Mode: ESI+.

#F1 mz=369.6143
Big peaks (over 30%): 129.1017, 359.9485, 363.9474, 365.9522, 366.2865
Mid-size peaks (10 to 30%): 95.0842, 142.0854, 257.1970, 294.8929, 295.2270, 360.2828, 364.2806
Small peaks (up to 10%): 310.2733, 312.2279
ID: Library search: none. No formula scored well. tR 341 s.

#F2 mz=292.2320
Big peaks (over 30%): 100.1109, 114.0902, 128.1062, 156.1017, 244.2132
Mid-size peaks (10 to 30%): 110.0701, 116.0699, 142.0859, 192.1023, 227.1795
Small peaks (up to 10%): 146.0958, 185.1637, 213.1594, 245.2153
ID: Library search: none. No formula scored well. Fragments with one fitting formula: 100.1109 C6H14N+. tR 294 s.

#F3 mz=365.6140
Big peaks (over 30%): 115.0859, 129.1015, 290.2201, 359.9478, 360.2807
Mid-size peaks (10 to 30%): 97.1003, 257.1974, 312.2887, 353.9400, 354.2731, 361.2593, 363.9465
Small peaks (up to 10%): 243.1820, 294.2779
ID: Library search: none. No formula scored well. Fragments with one fitting formula: 115.0859 C5H11N2O+, 97.1003 C7H13+. tR 372 s.

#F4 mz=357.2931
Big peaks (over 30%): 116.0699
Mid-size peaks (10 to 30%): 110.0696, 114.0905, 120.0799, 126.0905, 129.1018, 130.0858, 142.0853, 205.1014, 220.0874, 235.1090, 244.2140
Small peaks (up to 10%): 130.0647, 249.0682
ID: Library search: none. No formula scored well. Fragments with one fitting formula: 116.0699 C5H10NO2+. tR 319 s.

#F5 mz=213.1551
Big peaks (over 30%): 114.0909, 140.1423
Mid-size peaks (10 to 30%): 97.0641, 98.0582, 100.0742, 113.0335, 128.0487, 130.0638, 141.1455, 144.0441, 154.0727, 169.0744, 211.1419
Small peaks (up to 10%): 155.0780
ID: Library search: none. No formula scored well. Fragments with one fitting formula: 140.1423 C9H18N+. tR 303 s.

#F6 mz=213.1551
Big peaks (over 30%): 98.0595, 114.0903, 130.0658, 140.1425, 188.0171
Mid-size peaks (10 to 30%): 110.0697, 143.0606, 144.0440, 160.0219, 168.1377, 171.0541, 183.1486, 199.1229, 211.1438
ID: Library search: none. No formula scored well. Fragments with one fitting formula: 140.1425 C9H18N+. tR 310 s.

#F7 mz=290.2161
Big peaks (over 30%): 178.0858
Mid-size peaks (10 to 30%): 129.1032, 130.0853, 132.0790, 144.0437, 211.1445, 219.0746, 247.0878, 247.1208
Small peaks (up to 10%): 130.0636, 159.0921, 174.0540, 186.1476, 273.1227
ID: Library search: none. No formula scored well. tR 332 s.

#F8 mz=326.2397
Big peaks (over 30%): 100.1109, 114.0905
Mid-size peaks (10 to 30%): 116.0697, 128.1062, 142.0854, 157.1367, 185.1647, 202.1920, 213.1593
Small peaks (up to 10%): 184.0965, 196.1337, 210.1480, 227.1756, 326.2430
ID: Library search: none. Candidate ion formulas, none certain: C17H32N3O3+, score 0.09. Fragments with one fitting formula: 116.0697 C5H10NO2+, 100.1109 C6H14N+. tR 319 s.

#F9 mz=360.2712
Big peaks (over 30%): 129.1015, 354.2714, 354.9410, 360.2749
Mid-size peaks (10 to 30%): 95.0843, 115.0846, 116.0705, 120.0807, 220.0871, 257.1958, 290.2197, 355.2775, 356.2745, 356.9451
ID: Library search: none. No formula scored well. Fragments with one fitting formula: 116.0705 C5H10NO2+, 115.0846 C5H11N2O+. tR 335 s.

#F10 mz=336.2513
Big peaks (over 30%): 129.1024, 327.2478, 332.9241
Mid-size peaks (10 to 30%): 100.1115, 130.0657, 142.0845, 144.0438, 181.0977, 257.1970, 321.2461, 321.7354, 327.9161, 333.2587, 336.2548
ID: Tentative composition C20H34NO3+. A better scan would help confirm this. Much of the strong signal is not assigned to this ion. tR 343 s.

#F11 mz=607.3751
Big peaks (over 30%): 197.1281 [C10H17N2O2+], 213.1230 [C10H17N2O3+], 296.1965, 395.2647
Mid-size peaks (10 to 30%): 169.1333 [C9H17N2O+], 214.1263, 607.3799 [precursor]
Small peaks (up to 10%): 116.0696 [C5H10NO2+], 198.1313, 297.1996, 312.1916, 367.2700, 396.2678
ID: Tentatively CC(C)C(NC(=O)C1CCCN1)C(=O)NC(C(=O)NC(C(=O)N1CCCC1C(=O)N1CCCC1C(=O)O)C(C)C)C(C)C or a related isomer (C30H50N6O7, [M+H]+). Class: Polypeptides. (p = 0.65). tR 277 s.
Possible structures for C30H50N6O7 [M+H]+ (probability): CC(C)C(NC(=O)C1CCCN1)C(=O)NC(C(=O)NC(C(=O)N1CCCC1C(=O)N1CCCC1C(=O)O)C(C)C)C(C)C, p=0.65; CC(C)C(N)C(=O)N1CCCC1C(=O)NC(C(=O)NC(C(=O)N1CCCC1C(=O)N1CCCC1C(=O)O)C(C)C)C(C)C (in silico), p=0.04; not listed, p=0.31

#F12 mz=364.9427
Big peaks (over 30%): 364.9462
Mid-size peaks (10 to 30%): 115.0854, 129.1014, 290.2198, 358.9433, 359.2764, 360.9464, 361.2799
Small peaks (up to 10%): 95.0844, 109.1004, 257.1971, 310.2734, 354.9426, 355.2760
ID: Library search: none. No formula scored well. Fragments with one fitting formula: 115.0854 C5H11N2O+. tR 352 s.

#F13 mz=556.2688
Big peaks (over 30%): 556.2729 [precursor]
Mid-size peaks (10 to 30%): 213.1230, 459.2210
Small peaks (up to 10%): 116.0695 [C5H10NO2+], 154.1578 [C10H20N+], 214.1255, 229.1166, 235.1044, 296.1954, 316.1629, 344.1533, 362.1686, 443.2234, 460.2251
ID: Likely formula C26H39N5O7 ([M+Na]+, ion C26H39N5NaO7+). (p = 0.80). tR 292 s.

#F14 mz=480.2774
Big peaks (over 30%): 155.0810 [C7H11N2O2+], 183.1491 [C10H19N2O+], 252.1347, 337.2236, 365.2185 [C18H29N4O4+], 480.2821 [precursor]
Mid-size peaks (10 to 30%): 116.0697 [C5H10NO2+], 127.0857 [C6H11N2O+], 211.1443 [C11H19N2O2+], 240.1707, 268.1654, 338.2270, 366.2228
Small peaks (up to 10%): 156.0839
ID: Tentatively CCC(C)C(NC(=O)C1CCCN1C(=O)CNC(=O)C1CCCN1)C(=O)N1CCCC1C(=O)O or a related isomer (C23H37N5O6, [M+H]+). (p = 0.52). tR 272 s.
Possible structures for C23H37N5O6 [M+H]+ (probability): CCC(C)C(NC(=O)C1CCCN1C(=O)CNC(=O)C1CCCN1)C(=O)N1CCCC1C(=O)O, p=0.35; CC(C)CC(NC(=O)C1CCCN1C(=O)CNC(=O)C1CCCN1)C(=O)N1CCCC1C(=O)O (in silico), p=0.04; not listed, p=0.61

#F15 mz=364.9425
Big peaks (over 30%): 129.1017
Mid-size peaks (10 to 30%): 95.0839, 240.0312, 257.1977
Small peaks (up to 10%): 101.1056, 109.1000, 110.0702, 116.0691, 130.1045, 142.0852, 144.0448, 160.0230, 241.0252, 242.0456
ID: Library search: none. No formula scored well. Fragments with one fitting formula: 116.0691 C5H10NO2+, 101.1056 C5H13N2+. tR 327 s.

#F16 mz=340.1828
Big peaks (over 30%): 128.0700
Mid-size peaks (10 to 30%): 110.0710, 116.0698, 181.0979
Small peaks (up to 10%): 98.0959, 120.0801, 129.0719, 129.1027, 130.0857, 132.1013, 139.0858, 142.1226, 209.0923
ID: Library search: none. Candidate ion formulas, none certain: C16H26N3O5+, score 0.10. Fragments with one fitting formula: 116.0698 C5H10NO2+. tR 271 s.

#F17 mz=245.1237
Big peaks (over 30%): 120.0798 [C8H10N+], 154.0730
Mid-size peaks (10 to 30%): 98.0587 [C5H8NO+], 103.0531 [C8H7+], 153.0653 [C7H9N2O2+ (loss of C7H8)], 172.1115 [C12H14N+ (loss of C2H3NO2)]
Small peaks (up to 10%): 105.0690 [C8H9+], 112.0259, 121.0832, 125.0706 [C6H9N2O+], 137.0696 [C7H9N2O+], 155.0763, 217.1337 [C13H17N2O+ (loss of CO)]
ID: Likely cyclo(L-Phe-D-Pro), O=C1NC(Cc2ccccc2)C(=O)N2CCCC12 or a close isomer (C14H16N2O2, [M+H]+). Class: Carboxylic acids and derivatives. (p = 0.84). tR 278 s.
Possible structures for C14H16N2O2 [M+H]+ (probability): cyclo(L-Phe-D-Pro), O=C1NC(Cc2ccccc2)C(=O)N2CCCC12, p=0.84; not listed, p=0.16

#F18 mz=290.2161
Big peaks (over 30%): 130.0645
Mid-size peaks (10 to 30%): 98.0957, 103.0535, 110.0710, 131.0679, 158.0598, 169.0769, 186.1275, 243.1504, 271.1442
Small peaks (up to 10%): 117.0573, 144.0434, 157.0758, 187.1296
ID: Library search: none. No formula scored well. Fragments with one fitting formula: 98.0957 C6H12N+. tR 317 s.

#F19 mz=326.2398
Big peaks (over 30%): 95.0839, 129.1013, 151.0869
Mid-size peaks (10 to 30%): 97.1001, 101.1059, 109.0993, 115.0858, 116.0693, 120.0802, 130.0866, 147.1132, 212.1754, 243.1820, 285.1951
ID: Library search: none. Candidate ion formulas, none certain: C17H32N3O3+, score 0.20. Fragments with one fitting formula: 116.0693 C5H10NO2+, 115.0858 C5H11N2O+, 101.1059 C5H13N2+, 97.1001 C7H13+. tR 352 s.

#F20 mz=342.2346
Big peaks (over 30%): 140.1429 [C9H18N+], 229.1548
Mid-size peaks (10 to 30%): 98.0950 [C6H12N+], 114.0909 [C6H12NO+], 183.1495 [C10H19N2O+], 197.1647 [C11H21N2O+]
Small peaks (up to 10%): 100.1109 [C6H14N+], 110.0703 [C5H8N3+], 116.0699 [C5H10NO2+], 141.1466, 142.0856 [C7H12NO2+], 169.1698 [C10H21N2+], 225.1600 [C12H21N2O2+], 230.1577
ID: Tentative composition C17H32N3O4+. (p = 0.51). tR 313 s.

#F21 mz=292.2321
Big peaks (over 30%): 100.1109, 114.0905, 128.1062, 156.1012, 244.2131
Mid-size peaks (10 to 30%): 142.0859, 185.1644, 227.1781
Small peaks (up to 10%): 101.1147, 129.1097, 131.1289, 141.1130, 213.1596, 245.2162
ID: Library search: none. Candidate ion formulas, none certain: C12H30N5O3+, score 0.09. Fragments with one fitting formula: 131.1289 C5H15N4+, 100.1109 C6H14N+. tR 290 s.

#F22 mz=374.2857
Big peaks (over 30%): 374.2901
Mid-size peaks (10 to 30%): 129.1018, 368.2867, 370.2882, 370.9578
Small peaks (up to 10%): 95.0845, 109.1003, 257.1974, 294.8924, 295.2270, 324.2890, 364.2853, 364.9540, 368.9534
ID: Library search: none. No formula scored well. tR 360 s.

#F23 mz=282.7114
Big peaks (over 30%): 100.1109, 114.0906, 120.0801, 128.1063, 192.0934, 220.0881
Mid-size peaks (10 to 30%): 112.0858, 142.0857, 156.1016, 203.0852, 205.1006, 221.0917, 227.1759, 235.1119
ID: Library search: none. No formula scored well. tR 272 s.

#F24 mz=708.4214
Big peaks (over 30%): 213.1230 [C10H17N2O3+], 298.1758, 312.1912, 397.2440, 427.2544, 496.3120, 708.4264 [precursor]
Mid-size peaks (10 to 30%): 183.1488 [C10H19N2O+], 197.1281 [C10H17N2O2+], 199.1076 [C9H15N2O3+], 211.1438 [C11H19N2O2+], 217.1180, 497.3143, 597.3224
ID: Likely CC(C)C(NC(=O)C(NC(=O)C1CCCN1C(=O)C(N)C(C)O)C(C)C)C(=O)NC(C(=O)N1CCCC1C(=O)N1CCCC1C(=O)O)C(C)C or a close isomer (C34H57N7O9, [M+H]+). Class: Polypeptides. (p = 0.71). tR 286 s.
Possible structures for C34H57N7O9 [M+H]+ (probability): CC(C)C(NC(=O)C(NC(=O)C1CCCN1C(=O)C(N)C(C)O)C(C)C)C(=O)NC(C(=O)N1CCCC1C(=O)N1CCCC1C(=O)O)C(C)C, p=0.71; not listed, p=0.29

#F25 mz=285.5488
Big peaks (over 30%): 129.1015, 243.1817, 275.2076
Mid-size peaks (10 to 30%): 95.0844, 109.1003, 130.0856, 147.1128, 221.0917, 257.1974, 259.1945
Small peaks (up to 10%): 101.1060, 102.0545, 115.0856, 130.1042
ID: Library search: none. No formula scored well. tR 378 s.

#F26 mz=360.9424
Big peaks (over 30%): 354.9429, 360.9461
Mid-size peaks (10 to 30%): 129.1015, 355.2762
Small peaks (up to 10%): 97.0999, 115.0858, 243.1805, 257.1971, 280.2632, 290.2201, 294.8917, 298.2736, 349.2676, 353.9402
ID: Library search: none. No formula scored well. Fragments with one fitting formula: 115.0858 C5H11N2O+, 97.0999 C7H13+. tR 340 s.

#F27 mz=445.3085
Big peaks (over 30%): 99.0905 [C5H11N2+], 116.0696 [C5H10NO2+], 187.1074 [C8H15N2O3+], 215.1023, 409.2916 [C20H37N6O3+ (loss of 2 H2O)], 427.3015 [C20H39N6O4+ (loss of H2O)]
Mid-size peaks (10 to 30%): 100.0744 [C5H10NO+], 128.1063 [C7H14NO+], 142.0962 [C6H12N3O+], 212.1754 [C11H22N3O+], 229.1545 [C11H21N2O3+], 367.2695 [C19H35N4O3+ (loss of CH6N2O2)], 428.3065, 445.3120 [precursor]
ID: Tentative composition C20H41N6O5+. Another ion of the same compound would help confirm this. (p = 0.72). tR 287 s.

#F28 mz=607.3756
Big peaks (over 30%): 169.1335 [C9H17N2O+], 197.1282 [C10H17N2O2+], 213.1231 [C10H17N2O3+], 296.1966, 395.2650
Mid-size peaks (10 to 30%): 214.1265, 607.3805 [precursor]
Small peaks (up to 10%): 116.0697 [C5H10NO2+], 198.1314, 297.2000, 312.1916, 367.2698, 396.2676
ID: Tentatively CC(C)C(NC(=O)C1CCCN1)C(=O)NC(C(=O)NC(C(=O)N1CCCC1C(=O)N1CCCC1C(=O)O)C(C)C)C(C)C or a related isomer (C30H50N6O7, [M+H]+). Class: Polypeptides. (p = 0.65). tR 273 s.
Possible structures for C30H50N6O7 [M+H]+ (probability): CC(C)C(NC(=O)C1CCCN1)C(=O)NC(C(=O)NC(C(=O)N1CCCC1C(=O)N1CCCC1C(=O)O)C(C)C)C(C)C, p=0.65; CC(C)C(N)C(=O)N1CCCC1C(=O)NC(C(=O)NC(C(=O)N1CCCC1C(=O)N1CCCC1C(=O)O)C(C)C)C(C)C (in silico), p=0.04; not listed, p=0.31

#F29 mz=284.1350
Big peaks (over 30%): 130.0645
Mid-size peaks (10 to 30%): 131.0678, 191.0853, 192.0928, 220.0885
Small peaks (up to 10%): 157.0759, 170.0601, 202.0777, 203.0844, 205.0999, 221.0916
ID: Probably not a sample metabolite as such: calcium adduct ion, CaC10H25N2O3Na+. (p = 0.56). tR 300 s.

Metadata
Organism: Photorhabdus or Xenorhabdus
Acquired on: impact
Preparation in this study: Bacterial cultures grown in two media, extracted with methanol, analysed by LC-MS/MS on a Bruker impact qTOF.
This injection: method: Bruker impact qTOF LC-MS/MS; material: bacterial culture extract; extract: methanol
Title: PhotoXeno Thai screen
MassIVE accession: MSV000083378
